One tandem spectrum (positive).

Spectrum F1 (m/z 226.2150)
40.969, 0.148; 41.039, 0.853 "C3H5+"; 42.034, 0.126 "C2H4N+"; 43.054, 1.000 "C3H7+"; 80.048, 0.130; 80.973, 0.166; 82.065, 0.357 "C5H8N+"; 84.960, 0.245; 97.088, 0.373; 97.991, 0.081
Ion C14H28NO+, likely [M+H]+ of C14H27NO; structure open. A better scan would help confirm this. Elutes at 4.5 min.

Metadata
Organism or sample type: Phaeobacter piscinae
Mass spectrometer: 6540 Q-TOF LC/MS
Strain: S26
Time: 17 h
Genome: PRJNA266107
Study: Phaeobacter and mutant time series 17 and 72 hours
Keywords: Marine, Bacteria, Phaeobacter, Tropodithietic acid
Accession: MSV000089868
